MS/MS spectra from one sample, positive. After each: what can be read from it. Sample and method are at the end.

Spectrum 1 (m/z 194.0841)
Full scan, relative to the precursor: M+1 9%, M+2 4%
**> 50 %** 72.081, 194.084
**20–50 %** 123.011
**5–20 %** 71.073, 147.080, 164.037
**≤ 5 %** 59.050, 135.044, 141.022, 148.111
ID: Tentative composition C7H16NO3S+. (p = 0.77). RT = 18.3 min Energy setting: 35.
Fragment ions: m/z 72.081 C4H10N+ loss of C3H6O3S | m/z 123.011 C3H7O3S+ loss of C4H9N | m/z 164.037 C5H10NO3S+ loss of C2H6 | m/z 194.084 C7H16NO3S+ precursor

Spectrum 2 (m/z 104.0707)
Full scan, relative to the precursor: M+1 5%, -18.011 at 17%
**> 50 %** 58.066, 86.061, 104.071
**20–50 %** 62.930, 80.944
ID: Tentative composition C4H10NO2+. (p = 0.84). RT = 18.8 min Energy setting: 35.
Fragment ions: m/z 58.066 C3H8N+ loss of CH2O2 | m/z 86.061 C4H8NO+ loss of H2O | m/z 104.071 C4H10NO2+ precursor

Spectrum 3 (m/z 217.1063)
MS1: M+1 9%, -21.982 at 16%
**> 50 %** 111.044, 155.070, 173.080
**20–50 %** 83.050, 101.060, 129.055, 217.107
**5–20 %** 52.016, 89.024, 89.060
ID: Tentatively Lactone G (AA-DEG), O=C1CCCCC(=O)OCCOCCO1 or a related isomer (C10H16O5, [M+H]+). (p = 0.61). RT = 19.1 min Energy setting: 35.
Structure candidates for C10H16O5 [M+H]+, most likely first: 0.31 Lactone G (AA-DEG), O=C1CCCCC(=O)OCCOCCO1 | 0.69 none of these
Fragment ions: m/z 83.050 C5H7O+ loss of C5H10O4 | m/z 89.024 C3H5O3+ loss of C7H12O2 | m/z 89.060 C4H9O2+ loss of C6H8O3 | m/z 101.060 C5H9O2+ loss of C5H8O3 | m/z 111.044 C6H7O2+ loss of C4H10O3 | m/z 129.055 C6H9O3+ loss of C4H8O2 | m/z 155.070 C8H11O3+ loss of C2H6O2 | m/z 173.080 C8H13O4+ loss of C2H4O | m/z 217.107 C10H17O5+ precursor

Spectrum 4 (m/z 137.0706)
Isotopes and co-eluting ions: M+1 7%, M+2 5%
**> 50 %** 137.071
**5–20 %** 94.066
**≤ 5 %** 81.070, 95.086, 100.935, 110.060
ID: [M]+ of C7H9N2O; best candidate, uncertain: 1-Methylnicotinamide, C[n+]1cccc(C(N)=O)c1. Likely class: Pyridines and derivatives. (p = 0.54). RT = 18.3 min Energy setting: 40.
Structure candidates for C7H9N2O [M]+, most likely first: 0.54 1-Methylnicotinamide, C[n+]1cccc(C(N)=O)c1 | 0.46 none of these
Fragment ions: m/z 81.070 C6H9+ loss of CN2O | m/z 94.066 C6H8N+ loss of HNCO | m/z 110.060 C6H8NO+ loss of HCN | m/z 137.071 C7H9N2O+ precursor

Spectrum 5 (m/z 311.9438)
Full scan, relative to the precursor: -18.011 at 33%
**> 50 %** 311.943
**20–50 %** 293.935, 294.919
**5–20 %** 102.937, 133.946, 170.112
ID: Reads as inorganic or metal-containing ion. (p = 0.65). RT = 18.7 min Energy setting: 35.

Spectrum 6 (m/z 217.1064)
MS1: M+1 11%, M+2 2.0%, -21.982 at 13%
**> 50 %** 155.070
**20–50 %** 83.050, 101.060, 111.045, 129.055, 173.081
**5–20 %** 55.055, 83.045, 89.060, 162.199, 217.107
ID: Tentatively Lactone G (AA-DEG), O=C1CCCCC(=O)OCCOCCO1 or a related isomer (C10H16O5, [M+H]+). (p = 0.60). RT = 18.5 min Energy setting: 35.
Structure candidates for C10H16O5 [M+H]+, most likely first: 0.30 Lactone G (AA-DEG), O=C1CCCCC(=O)OCCOCCO1 | 0.70 none of these
Fragment ions: m/z 55.055 C4H7+ loss of C6H10O5 | m/z 83.050 C5H7O+ loss of C5H10O4 | m/z 89.060 C4H9O2+ loss of C6H8O3 | m/z 101.060 C5H9O2+ loss of C5H8O3 | m/z 111.045 C6H7O2+ loss of C4H10O3 | m/z 129.055 C6H9O3+ loss of C4H8O2 | m/z 155.070 C8H11O3+ loss of C2H6O2 | m/z 173.081 C8H13O4+ loss of C2H4O | m/z 217.107 C10H17O5+ precursor

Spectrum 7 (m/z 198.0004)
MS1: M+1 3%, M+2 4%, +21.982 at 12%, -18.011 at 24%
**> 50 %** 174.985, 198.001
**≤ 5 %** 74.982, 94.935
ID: Reads as inorganic or metal-containing ion. This scan alone may not settle the call. (p = 0.78). RT = 18.5 min Energy setting: 35.

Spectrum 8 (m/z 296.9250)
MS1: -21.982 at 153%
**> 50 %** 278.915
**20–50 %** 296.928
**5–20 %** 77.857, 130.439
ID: Reads as inorganic or metal-containing ion. This scan alone may not settle the call. (p = 0.78). RT = 18.1 min Energy setting: 35.

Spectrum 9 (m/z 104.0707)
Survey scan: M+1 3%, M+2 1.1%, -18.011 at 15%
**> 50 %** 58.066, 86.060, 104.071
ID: Tentatively 3-aminoisobutanoic acid, CC(CN)C(=O)O or a related isomer (C4H9NO2, [M+H]+). (p = 0.58). RT = 18.5 min Energy setting: 35.
Structure candidates for C4H9NO2 [M+H]+, most likely first: 0.49 3-aminoisobutanoic acid, CC(CN)C(=O)O | 0.51 none of these
Fragment ions: m/z 58.066 C3H8N+ loss of CH2O2 | m/z 86.060 C4H8NO+ loss of H2O | m/z 104.071 C4H10NO2+ precursor

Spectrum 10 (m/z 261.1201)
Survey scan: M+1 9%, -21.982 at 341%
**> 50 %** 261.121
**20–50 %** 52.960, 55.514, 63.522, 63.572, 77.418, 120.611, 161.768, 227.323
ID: Ion formula C12H18N2NaO3+; adduct and structure open. Another ion of the same compound would help confirm this. Some main peaks are unassigned, so the spectrum may be mixed. RT = 18.8 min Energy setting: 35.

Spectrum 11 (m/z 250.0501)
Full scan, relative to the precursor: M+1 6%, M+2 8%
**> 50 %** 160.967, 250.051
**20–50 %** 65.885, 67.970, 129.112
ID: Ion formula C7H17KNO4S+; adduct and structure open. Another ion of the same compound would help confirm this. RT = 18.5 min Energy setting: 35.

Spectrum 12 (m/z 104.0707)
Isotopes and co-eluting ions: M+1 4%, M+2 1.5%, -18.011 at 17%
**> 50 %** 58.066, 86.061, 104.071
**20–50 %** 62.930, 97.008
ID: Tentative composition C4H10NO2+. (p = 0.88). RT = 18.1 min Energy setting: 35.
Fragment ions: m/z 58.066 C3H8N+ loss of CH2O2 | m/z 86.061 C4H8NO+ loss of H2O | m/z 104.071 C4H10NO2+ precursor

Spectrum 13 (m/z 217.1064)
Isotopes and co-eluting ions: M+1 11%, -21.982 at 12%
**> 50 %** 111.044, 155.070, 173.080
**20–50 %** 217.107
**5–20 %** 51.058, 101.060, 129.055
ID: Tentatively Lactone G (AA-DEG), O=C1CCCCC(=O)OCCOCCO1 or a related isomer (C10H16O5, [M+H]+). (p = 0.61). RT = 18.1 min Energy setting: 35.
Structure candidates for C10H16O5 [M+H]+, most likely first: 0.30 Lactone G (AA-DEG), O=C1CCCCC(=O)OCCOCCO1 | 0.70 none of these
Fragment ions: m/z 101.060 C5H9O2+ loss of C5H8O3 | m/z 111.044 C6H7O2+ loss of C4H10O3 | m/z 129.055 C6H9O3+ loss of C4H8O2 | m/z 155.070 C8H11O3+ loss of C2H6O2 | m/z 173.080 C8H13O4+ loss of C2H4O | m/z 217.107 C10H17O5+ precursor

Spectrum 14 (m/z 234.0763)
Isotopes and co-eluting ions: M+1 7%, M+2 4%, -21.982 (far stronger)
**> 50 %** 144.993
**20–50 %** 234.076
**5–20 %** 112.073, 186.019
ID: [M+Na]+ of C7H17NO4S; best candidate, uncertain: C[N+](C)(CCO)CCCS(=O)(=O)[O-]. Likely class: Organic sulfonic acids and derivatives. (p = 0.52). RT = 18.3 min Energy setting: 35.
Structure candidates for C7H17NO4S [M+Na]+, most likely first: 0.52 C[N+](C)(CCO)CCCS(=O)(=O)[O-] | 0.48 none of these
Fragment ions: m/z 112.073 C4H11NNaO+ loss of C3H6O3S | m/z 144.993 C3H6NaO3S+ loss of C4H11NO | m/z 234.076 C7H17NNaO4S+ precursor

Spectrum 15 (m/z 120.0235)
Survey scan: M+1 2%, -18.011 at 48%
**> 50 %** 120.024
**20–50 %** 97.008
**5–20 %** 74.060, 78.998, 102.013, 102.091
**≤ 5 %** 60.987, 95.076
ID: Precursor loses H2O to 102.013. Formula: undetermined. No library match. RT = 18.9 min Energy setting: 35.

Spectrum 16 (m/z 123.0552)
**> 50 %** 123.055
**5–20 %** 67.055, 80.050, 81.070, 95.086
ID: Ion formula C6H7N2O+; adduct and structure open. The spectrum may be mixed. RT = 18.2 min Energy setting: 35.

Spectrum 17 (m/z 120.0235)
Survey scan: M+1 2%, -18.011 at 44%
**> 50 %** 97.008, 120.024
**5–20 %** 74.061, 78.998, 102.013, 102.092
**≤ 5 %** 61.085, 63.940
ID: Formula: undetermined. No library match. RT = 18.4 min Energy setting: 35.

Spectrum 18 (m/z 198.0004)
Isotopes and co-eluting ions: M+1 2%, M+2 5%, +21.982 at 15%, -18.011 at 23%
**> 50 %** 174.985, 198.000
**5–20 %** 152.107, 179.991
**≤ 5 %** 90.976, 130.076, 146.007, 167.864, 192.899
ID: Reads as inorganic or metal-containing ion. This scan alone may not settle the call. (p = 0.78). RT = 18.9 min Energy setting: 35.

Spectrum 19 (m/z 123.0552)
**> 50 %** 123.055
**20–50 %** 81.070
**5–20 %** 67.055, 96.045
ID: Ion formula C6H7N2O+; adduct and structure open. This scan alone may not settle the call. The spectrum may be mixed. RT = 18.6 min Energy setting: 35.

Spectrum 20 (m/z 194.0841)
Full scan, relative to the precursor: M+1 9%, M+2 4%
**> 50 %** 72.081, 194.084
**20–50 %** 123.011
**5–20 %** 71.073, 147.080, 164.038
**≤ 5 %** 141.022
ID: Tentative composition C7H16NO3S+. (p = 0.77). RT = 18.7 min Energy setting: 35.
Fragment ions: m/z 72.081 C4H10N+ loss of C3H6O3S | m/z 123.011 C3H7O3S+ loss of C4H9N | m/z 164.038 C5H10NO3S+ loss of C2H6 | m/z 194.084 C7H16NO3S+ precursor

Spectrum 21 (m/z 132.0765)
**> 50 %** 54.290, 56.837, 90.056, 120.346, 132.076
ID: Ion formula C4H10N3O2+; adduct and structure open. This scan alone may not settle the call. Some main peaks are unassigned, so the spectrum may be mixed. The spectrum may be mixed. RT = 18.8 min Energy setting: 35.

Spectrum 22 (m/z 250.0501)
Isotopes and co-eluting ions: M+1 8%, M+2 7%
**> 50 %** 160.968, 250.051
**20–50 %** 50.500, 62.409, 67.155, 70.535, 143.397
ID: Ion formula C7H17KNO4S+; adduct and structure open. Another ion of the same compound would help confirm this. Some main peaks are unassigned, so the spectrum may be mixed. RT = 18.9 min Energy setting: 35.

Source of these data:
Organism or sample type: Mus musculus
Instrument: Thermo Q Exactive Orbitrap
Genotype: Akita (diabetic dam)
Method: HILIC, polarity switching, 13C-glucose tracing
Material: placenta
Sample: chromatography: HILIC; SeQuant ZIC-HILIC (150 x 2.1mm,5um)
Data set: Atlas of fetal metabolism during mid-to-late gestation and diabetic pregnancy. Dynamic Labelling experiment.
